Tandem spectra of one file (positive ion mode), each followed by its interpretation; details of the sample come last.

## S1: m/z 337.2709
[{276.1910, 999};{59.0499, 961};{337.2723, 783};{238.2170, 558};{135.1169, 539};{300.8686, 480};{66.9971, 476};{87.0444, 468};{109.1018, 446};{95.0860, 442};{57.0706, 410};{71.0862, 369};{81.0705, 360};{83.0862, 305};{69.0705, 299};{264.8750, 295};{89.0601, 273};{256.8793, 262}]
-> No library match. Formula: undetermined. Low-mass fragments fit 135.1169 C10H15+, 109.1018 C8H13+, 95.0860 C7H11+, 89.0601 C4H9O2+, 87.0444 C4H7O2+, 83.0862 C6H11+, 81.0705 C6H9+, 71.0862 C5H11+, 69.0705 C5H9+. Possible markers: 89.0601 (polyethylene glycol unit). Observed at 31.8 min.

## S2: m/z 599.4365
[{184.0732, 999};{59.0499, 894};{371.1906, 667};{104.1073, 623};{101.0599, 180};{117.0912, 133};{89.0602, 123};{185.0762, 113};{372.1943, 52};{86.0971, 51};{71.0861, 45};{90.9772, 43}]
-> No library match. Formula: undetermined. Low-mass fragments fit 117.0912 C6H13O2+, 104.1073 C5H14NO+, 101.0599 C5H9O2+, 89.0602 C4H9O2+, 86.0971 C5H12N+. Possible markers: 104.1073 (choline). Observed at 31.9 min.

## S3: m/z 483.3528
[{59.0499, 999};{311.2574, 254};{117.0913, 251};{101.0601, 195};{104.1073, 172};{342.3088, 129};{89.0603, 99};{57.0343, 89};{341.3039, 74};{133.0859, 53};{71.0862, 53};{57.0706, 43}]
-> [M+H]+ of C24H50O9; probably PPG (8), CC(O)COC(C)COC(C)COC(C)COC(C)COC(C)COC(C)COC(C)CO or a near isomer. Class: Organooxygen compounds. (p = 0.81). Observed at 31.9 min.
Chance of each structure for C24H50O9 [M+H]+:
- PPG (8), CC(O)COC(C)COC(C)COC(C)COC(C)COC(C)COC(C)COC(C)CO: 0.21
- CC(O)COC(C)COC(C)COC(C)COCC(C)OCC(C)OCC(C)OCC(C)O: 0.13
- other: 0.66
Assigned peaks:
- 57.0343 C3H5O+
- 57.0706 C4H9+
- 59.0499 C3H7O+
- 71.0862 C5H11+
- 89.0603 C4H9O2+
- 101.0601 C5H9O2+
- 117.0913 C6H13O2+
- 133.0859 C6H13O3+

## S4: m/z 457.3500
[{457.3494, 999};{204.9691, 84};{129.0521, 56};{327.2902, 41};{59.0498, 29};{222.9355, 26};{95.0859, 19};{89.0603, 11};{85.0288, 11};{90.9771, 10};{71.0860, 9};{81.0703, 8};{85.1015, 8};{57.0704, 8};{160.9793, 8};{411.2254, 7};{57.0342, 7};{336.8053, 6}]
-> Tentative composition C24H50NaO6+. (p = 0.57). Observed at 31.9 min.
Assigned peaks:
- 57.0342 C3H5O+
- 57.0704 C4H9+
- 59.0498 C3H7O+
- 71.0860 C5H11+
- 81.0703 C6H9+
- 85.0288 C4H5O2+
- 85.1015 C6H13+
- 95.0859 C7H11+
- 129.0521 C4H10NaO3+
- 327.2902 C20H39O3+ (C4H11NaO3 lost)
- 457.3494 C24H50NaO6+ (precursor)

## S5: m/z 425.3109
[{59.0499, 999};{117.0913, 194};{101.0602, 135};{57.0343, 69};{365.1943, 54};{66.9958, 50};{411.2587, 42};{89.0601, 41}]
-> [M+H]+ of C21H44O8, probably PPG (7), CC(O)COC(C)COC(C)COC(C)COC(C)COC(C)COC(C)CO. (p = 0.70). Observed at 31.9 min.
Chance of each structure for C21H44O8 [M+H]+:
- PPG (7), CC(O)COC(C)COC(C)COC(C)COC(C)COC(C)COC(C)CO: 0.70
- other: 0.30
Assigned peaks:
- 57.0343 C3H5O+
- 59.0499 C3H7O+
- 89.0601 C4H9O2+
- 101.0602 C5H9O2+
- 117.0913 C6H13O2+

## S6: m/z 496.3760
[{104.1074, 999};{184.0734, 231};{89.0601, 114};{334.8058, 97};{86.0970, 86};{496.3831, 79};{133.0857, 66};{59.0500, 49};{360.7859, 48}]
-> Tentatively the lipid LPC O-17:0 (C25H54NO6P, [M+H]+). (p = 0.61). Observed at 31.9 min.
Assigned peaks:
- 59.0500 C3H7O+
- 86.0970 C5H12N+
- 104.1074 C5H14NO+
- 184.0734 C5H15NO4P+
- 496.3831 C25H55NO6P+ (precursor)

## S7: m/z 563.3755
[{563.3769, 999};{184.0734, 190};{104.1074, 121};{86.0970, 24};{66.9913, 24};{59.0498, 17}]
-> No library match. Formula: undetermined. Low-mass fragments fit 104.1074 C5H14NO+, 86.0970 C5H12N+, 59.0498 C3H7O+. Possible markers: 104.1074 (choline). Observed at 31.9 min.

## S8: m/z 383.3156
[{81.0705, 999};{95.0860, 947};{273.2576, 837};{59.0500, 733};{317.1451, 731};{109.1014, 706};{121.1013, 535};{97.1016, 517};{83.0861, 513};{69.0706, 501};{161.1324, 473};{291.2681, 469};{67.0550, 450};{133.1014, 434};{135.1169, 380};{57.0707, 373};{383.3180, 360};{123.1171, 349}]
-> Tentatively the lipid MG 20:2 (C23H42O4, [M+H]+). (p = 0.64). Observed at 31.9 min.
Assigned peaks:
- 57.0707 C4H9+
- 59.0500 C3H7O+
- 67.0550 C5H7+
- 69.0706 C5H9+
- 81.0705 C6H9+
- 83.0861 C6H11+
- 95.0860 C7H11+
- 97.1016 C7H13+
- 109.1014 C8H13+
- 121.1013 C9H13+
- 123.1171 C9H15+
- 133.1014 C10H13+
- 135.1169 C10H15+
- 161.1324 C12H17+
- 273.2576 C20H33+ (C3H10O4 lost)
- 383.3180 C23H43O4+ (precursor)

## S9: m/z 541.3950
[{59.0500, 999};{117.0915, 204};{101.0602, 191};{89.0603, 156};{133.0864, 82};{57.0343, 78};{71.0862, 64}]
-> [M+H]+ of C27H56O10; probably PPG (9), CC(O)COC(C)COC(C)COC(C)COC(C)COC(C)COC(C)COC(C)COC(C)CO or a near isomer. Class: Organooxygen compounds. (p = 0.78). Observed at 31.8 min.
Chance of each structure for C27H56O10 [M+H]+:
- PPG (9), CC(O)COC(C)COC(C)COC(C)COC(C)COC(C)COC(C)COC(C)COC(C)CO: 0.50
- other: 0.50
Assigned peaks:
- 57.0343 C3H5O+
- 59.0500 C3H7O+
- 71.0862 C5H11+
- 89.0603 C4H9O2+
- 101.0602 C5H9O2+
- 117.0915 C6H13O2+
- 133.0864 C6H13O3+

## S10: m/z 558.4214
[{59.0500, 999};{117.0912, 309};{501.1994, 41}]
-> [M+NH4]+ of C27H56O10; best candidate, uncertain: PPG (9), CC(O)COC(C)COC(C)COC(C)COC(C)COC(C)COC(C)COC(C)COC(C)CO. Class: Organooxygen compounds. (p = 0.58). Observed at 31.9 min.
Chance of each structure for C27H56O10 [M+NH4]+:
- PPG (9), CC(O)COC(C)COC(C)COC(C)COC(C)COC(C)COC(C)COC(C)COC(C)CO: 0.58
- other: 0.42
Assigned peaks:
- 59.0500 C3H7O+
- 117.0912 C6H13O2+

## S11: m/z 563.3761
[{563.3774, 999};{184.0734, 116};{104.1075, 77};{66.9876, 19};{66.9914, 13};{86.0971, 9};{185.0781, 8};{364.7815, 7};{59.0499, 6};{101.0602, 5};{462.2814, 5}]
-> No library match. Formula: undetermined. Low-mass fragments fit 104.1075 C5H14NO+, 86.0971 C5H12N+. Possible markers: 104.1075 (choline). Observed at 31.8 min.

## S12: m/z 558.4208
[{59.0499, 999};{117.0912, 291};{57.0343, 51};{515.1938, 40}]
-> [M+NH4]+ of C27H56O10; best candidate, uncertain: PPG (9), CC(O)COC(C)COC(C)COC(C)COC(C)COC(C)COC(C)COC(C)COC(C)CO. Class: Organooxygen compounds. (p = 0.57). Observed at 31.8 min.
Chance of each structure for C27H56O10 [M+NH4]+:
- PPG (9), CC(O)COC(C)COC(C)COC(C)COC(C)COC(C)COC(C)COC(C)COC(C)CO: 0.57
- other: 0.43
Assigned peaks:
- 57.0343 C3H5O+
- 59.0499 C3H7O+
- 117.0912 C6H13O2+

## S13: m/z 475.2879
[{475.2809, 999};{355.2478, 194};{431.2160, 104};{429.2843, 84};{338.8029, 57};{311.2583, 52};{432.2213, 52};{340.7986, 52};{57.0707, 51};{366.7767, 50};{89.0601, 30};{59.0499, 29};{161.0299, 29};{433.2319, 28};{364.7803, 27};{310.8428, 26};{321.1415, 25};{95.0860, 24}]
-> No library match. Formula: undetermined. Neutral losses: CH2O2 to 429.2843. Low-mass fragments fit 95.0860 C7H11+, 89.0601 C4H9O2+. Possible markers: 89.0601 (polyethylene glycol unit). Observed at 31.9 min.

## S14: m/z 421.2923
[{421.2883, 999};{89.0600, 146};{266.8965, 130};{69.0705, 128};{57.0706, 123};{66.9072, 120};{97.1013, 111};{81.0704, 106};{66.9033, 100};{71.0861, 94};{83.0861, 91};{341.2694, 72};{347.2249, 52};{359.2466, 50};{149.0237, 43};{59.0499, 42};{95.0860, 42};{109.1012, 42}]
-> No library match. Formula: undetermined. Low-mass fragments fit 109.1012 C8H13+, 97.1013 C7H13+, 95.0860 C7H11+, 89.0600 C4H9O2+, 83.0861 C6H11+, 81.0704 C6H9+, 71.0861 C5H11+, 69.0705 C5H9+. Possible markers: 89.0600 (polyethylene glycol unit). Observed at 31.8 min.

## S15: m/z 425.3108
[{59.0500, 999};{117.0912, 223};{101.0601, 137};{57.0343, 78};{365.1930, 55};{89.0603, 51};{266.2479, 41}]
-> [M+H]+ of C21H44O8, probably PPG (7), CC(O)COC(C)COC(C)COC(C)COC(C)COC(C)COC(C)CO. Class: Organooxygen compounds. (p = 0.71). Observed at 31.8 min.
Chance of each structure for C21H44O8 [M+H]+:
- PPG (7), CC(O)COC(C)COC(C)COC(C)COC(C)COC(C)COC(C)CO: 0.71
- other: 0.29
Assigned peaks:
- 57.0343 C3H5O+
- 59.0500 C3H7O+
- 89.0603 C4H9O2+
- 101.0601 C5H9O2+
- 117.0912 C6H13O2+

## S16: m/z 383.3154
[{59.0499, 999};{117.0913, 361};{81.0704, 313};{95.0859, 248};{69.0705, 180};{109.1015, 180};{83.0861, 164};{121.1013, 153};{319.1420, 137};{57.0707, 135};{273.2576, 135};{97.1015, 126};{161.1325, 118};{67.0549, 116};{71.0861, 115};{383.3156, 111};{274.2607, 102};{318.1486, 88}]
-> Tentatively the lipid MG 20:2 (C23H42O4, [M+H]+). (p = 0.61). Observed at 31.9 min.
Assigned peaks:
- 57.0707 C4H9+
- 59.0499 C3H7O+
- 67.0549 C5H7+
- 69.0705 C5H9+
- 71.0861 C5H11+
- 81.0704 C6H9+
- 83.0861 C6H11+
- 95.0859 C7H11+
- 97.1015 C7H13+
- 109.1015 C8H13+
- 117.0913 C6H13O2+
- 121.1013 C9H13+
- 161.1325 C12H17+
- 273.2576 C20H33+ (C3H10O4 lost)
- 383.3156 C23H43O4+ (precursor)

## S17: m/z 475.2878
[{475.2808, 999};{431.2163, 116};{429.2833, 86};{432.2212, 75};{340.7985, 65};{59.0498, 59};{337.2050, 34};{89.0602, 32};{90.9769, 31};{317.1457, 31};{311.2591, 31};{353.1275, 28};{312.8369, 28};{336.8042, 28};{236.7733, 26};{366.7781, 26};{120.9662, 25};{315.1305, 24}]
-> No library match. Formula: undetermined. Neutral losses: CH2O2 to 429.2833. Low-mass fragments fit 89.0602 C4H9O2+, 59.0498 C3H7O+. Possible markers: 89.0602 (polyethylene glycol unit). Observed at 31.8 min.

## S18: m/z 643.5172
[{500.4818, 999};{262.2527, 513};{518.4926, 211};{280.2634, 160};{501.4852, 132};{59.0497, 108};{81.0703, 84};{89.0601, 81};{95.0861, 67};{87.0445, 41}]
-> Composition C36H72N2O5P+; not identified further. Observed at 31.9 min.

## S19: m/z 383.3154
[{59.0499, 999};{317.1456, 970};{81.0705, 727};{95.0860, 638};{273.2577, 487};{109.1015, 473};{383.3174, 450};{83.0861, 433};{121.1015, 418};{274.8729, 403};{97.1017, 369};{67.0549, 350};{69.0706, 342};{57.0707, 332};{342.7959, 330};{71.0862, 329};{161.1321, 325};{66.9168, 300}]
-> Tentatively the lipid MG 20:2 (C23H42O4, [M+H]+). (p = 0.64). Observed at 31.9 min.
Assigned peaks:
- 57.0707 C4H9+
- 59.0499 C3H7O+
- 67.0549 C5H7+
- 69.0706 C5H9+
- 71.0862 C5H11+
- 81.0705 C6H9+
- 83.0861 C6H11+
- 95.0860 C7H11+
- 97.1017 C7H13+
- 109.1015 C8H13+
- 121.1015 C9H13+
- 161.1321 C12H17+
- 273.2577 C20H33+ (C3H10O4 lost)
- 383.3174 C23H43O4+ (precursor)

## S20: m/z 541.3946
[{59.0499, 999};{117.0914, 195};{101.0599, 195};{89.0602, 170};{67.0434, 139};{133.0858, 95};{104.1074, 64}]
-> [M+H]+ of C27H56O10; probably PPG (9), CC(O)COC(C)COC(C)COC(C)COC(C)COC(C)COC(C)COC(C)COC(C)CO or a near isomer. Class: Organooxygen compounds. (p = 0.76). Observed at 31.9 min.
Chance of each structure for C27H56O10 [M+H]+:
- PPG (9), CC(O)COC(C)COC(C)COC(C)COC(C)COC(C)COC(C)COC(C)COC(C)CO: 0.49
- other: 0.51
Assigned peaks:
- 59.0499 C3H7O+
- 89.0602 C4H9O2+
- 101.0599 C5H9O2+
- 117.0914 C6H13O2+
- 133.0858 C6H13O3+

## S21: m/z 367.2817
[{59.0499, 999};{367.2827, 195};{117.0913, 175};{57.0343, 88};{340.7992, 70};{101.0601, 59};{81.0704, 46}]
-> Ion C20H40NaO4+, likely [M+Na]+ of C20H40O4; structure open. (p = 0.81). Observed at 31.8 min.
Assigned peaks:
- 57.0343 C3H5O+
- 59.0499 C3H7O+
- 81.0704 C6H9+
- 101.0601 C5H9O2+
- 117.0913 C6H13O2+
- 367.2827 C20H40NaO4+ (precursor)

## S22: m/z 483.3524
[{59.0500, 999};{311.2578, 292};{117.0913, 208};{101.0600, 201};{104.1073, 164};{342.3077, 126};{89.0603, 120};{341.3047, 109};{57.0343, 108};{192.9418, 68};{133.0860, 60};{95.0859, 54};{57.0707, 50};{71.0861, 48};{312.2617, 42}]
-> [M+H]+ of C24H50O9; probably PPG (8), CC(O)COC(C)COC(C)COC(C)COC(C)COC(C)COC(C)COC(C)CO or a near isomer. Class: Organooxygen compounds. (p = 0.81). Observed at 31.9 min.
Chance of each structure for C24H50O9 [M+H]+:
- PPG (8), CC(O)COC(C)COC(C)COC(C)COC(C)COC(C)COC(C)COC(C)CO: 0.21
- CC(O)COC(C)COC(C)COC(C)COCC(C)OCC(C)OCC(C)OCC(C)O: 0.13
- other: 0.66
Assigned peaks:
- 57.0343 C3H5O+
- 57.0707 C4H9+
- 59.0500 C3H7O+
- 71.0861 C5H11+
- 89.0603 C4H9O2+
- 95.0859 C7H11+
- 101.0600 C5H9O2+
- 117.0913 C6H13O2+
- 133.0860 C6H13O3+

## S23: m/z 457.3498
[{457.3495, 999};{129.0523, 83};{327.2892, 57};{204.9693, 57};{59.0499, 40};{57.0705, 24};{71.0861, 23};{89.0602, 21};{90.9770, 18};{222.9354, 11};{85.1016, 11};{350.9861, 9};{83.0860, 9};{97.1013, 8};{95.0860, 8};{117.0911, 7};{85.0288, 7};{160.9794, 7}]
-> Tentative composition C24H50NaO6+. (p = 0.57). Observed at 31.8 min.
Assigned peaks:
- 57.0705 C4H9+
- 59.0499 C3H7O+
- 71.0861 C5H11+
- 83.0860 C6H11+
- 85.0288 C4H5O2+
- 85.1016 C6H13+
- 95.0860 C7H11+
- 97.1013 C7H13+
- 117.0911 C6H13O2+
- 129.0523 C4H10NaO3+
- 457.3495 C24H50NaO6+ (precursor)

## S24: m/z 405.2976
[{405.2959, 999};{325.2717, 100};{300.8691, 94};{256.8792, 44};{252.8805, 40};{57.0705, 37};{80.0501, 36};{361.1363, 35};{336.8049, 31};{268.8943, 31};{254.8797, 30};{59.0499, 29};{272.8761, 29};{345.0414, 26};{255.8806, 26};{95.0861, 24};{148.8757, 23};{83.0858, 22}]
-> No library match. Formula: undetermined. Low-mass fragments fit 95.0861 C7H11+, 83.0858 C6H11+, 80.0501 C5H6N+, 59.0499 C3H7O+, 57.0705 C4H9+. Observed at 31.9 min.

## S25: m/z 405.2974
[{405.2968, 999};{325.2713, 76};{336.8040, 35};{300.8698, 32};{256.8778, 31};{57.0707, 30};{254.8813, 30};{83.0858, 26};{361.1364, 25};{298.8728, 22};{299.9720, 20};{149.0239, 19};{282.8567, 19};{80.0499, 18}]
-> Composition C23H42NaO4+; not identified further. This ion alone may not settle the call. Observed at 31.8 min.

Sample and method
Sample origin: Bathymodiolus puteoserpentis
Mass spectrometer: Q Exactive
Preparation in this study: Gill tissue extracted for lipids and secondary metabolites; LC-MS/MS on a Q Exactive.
Sample metadata: material: gill tissue
Dataset: Bathymodiolus comp
